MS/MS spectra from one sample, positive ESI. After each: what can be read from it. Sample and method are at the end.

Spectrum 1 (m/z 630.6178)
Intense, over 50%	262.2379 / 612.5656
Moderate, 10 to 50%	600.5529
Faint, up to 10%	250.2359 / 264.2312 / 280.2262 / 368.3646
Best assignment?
Best ion formula, uncertain: C42H80NO2+. This scan alone may not settle the call. Some main peaks are unassigned, so the spectrum may be mixed. Observed at 24.6 min.

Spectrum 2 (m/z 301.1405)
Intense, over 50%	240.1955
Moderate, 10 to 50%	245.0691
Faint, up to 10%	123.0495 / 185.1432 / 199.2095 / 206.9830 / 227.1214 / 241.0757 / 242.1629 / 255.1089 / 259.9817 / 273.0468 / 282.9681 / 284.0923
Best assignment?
Composition C16H22NaO4+; not identified further. This ion alone may not settle the call. Some main peaks are unassigned, so the spectrum may be mixed. Observed at 24.5 min.

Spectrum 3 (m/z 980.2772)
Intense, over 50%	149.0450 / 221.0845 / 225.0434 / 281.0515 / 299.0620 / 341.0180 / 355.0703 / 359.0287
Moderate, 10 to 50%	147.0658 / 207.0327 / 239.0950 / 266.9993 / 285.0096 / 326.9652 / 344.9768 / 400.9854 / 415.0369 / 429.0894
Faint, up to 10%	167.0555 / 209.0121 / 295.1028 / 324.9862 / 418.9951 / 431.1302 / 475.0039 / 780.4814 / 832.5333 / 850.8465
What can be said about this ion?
By mass alone: 149.0450 C5H9O5+, 147.0658 C6H11O4+. Formula: undetermined. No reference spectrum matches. Observed at 24.6 min.

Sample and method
Species: Homo sapiens
Instrument: LTQ Velos ETD
Clinical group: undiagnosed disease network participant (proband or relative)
Method: LC-MS/MS lipidomics, positive mode
Material: blood plasma
Project: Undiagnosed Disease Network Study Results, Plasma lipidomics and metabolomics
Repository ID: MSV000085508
